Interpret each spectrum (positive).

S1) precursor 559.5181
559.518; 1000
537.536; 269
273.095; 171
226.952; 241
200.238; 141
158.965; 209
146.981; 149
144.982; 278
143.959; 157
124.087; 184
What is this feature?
Composition C34H68N2NaO2+; not identified further. Another ion of the same compound would help confirm this. Some main peaks are unassigned, so the spectrum may be mixed. Observed at 11.3 min.

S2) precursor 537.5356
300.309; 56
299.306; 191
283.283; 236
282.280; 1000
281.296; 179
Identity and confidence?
[M+H]+ of C34H68N2O2; a weak lead is N-[2-(hexadecanoylamino)ethyl]hexadecanamide, CCCCCCCCCCCCCCCC(=O)NCCNC(=O)CCCCCCCCCCCCCCC or something close to it. Likely class: Fatty Acyls. Observed at 11.3 min.
Peak assignments: 299.306 C18H39N2O+; 282.280 C18H36NO+; 281.296 C18H37N2+
Chance of each structure for C34H68N2O2 [M+H]+: 68% N-[2-(hexadecanoylamino)ethyl]hexadecanamide, CCCCCCCCCCCCCCCC(=O)NCCNC(=O)CCCCCCCCCCCCCCC; 32% none of these

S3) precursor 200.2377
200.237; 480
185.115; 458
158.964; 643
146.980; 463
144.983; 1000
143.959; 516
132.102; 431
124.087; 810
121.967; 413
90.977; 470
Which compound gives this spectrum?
Best ion formula, uncertain: C13H30N+. A better scan would help confirm this. Some main peaks are unassigned, so the spectrum may be mixed. Observed at 11.6 min.

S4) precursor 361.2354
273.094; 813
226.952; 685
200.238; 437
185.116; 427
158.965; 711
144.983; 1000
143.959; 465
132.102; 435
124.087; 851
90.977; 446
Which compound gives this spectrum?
Not annotated. Observed at 11.8 min.

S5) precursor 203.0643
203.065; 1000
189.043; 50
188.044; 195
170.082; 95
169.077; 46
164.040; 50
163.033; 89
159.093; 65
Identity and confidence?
Ion C11H11N2S+, likely [M+H]+ of C11H10N2S; structure open. Observed at 12.0 min.

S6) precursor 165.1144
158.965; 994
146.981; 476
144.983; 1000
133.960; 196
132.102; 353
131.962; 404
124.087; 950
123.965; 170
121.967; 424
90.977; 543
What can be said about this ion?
Best ion formula, uncertain: C8H13N4+. A better scan would help confirm this. Some main peaks are unassigned, so the spectrum may be mixed. Observed at 12.0 min.

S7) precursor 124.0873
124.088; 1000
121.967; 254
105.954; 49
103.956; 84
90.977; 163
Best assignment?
Composition C6H10N3+; not identified further. A better scan would help confirm this. Observed at 12.1 min.

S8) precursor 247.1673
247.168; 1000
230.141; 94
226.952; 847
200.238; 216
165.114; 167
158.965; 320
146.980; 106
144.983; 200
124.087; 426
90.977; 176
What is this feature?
Best ion formula, uncertain: C12H19N6+. A better scan would help confirm this. Some main peaks are unassigned, so the spectrum may be mixed. Observed at 12.1 min.

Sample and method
Organism: Homo sapiens
Mass spectrometer: maXis
Preparation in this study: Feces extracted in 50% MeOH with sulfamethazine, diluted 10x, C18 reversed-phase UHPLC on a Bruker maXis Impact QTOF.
Treatment: no buffer
Material: feces
Method: C18 RP-UHPLC, Bruker maXis Impact
Extract: 50% methanol
Clinical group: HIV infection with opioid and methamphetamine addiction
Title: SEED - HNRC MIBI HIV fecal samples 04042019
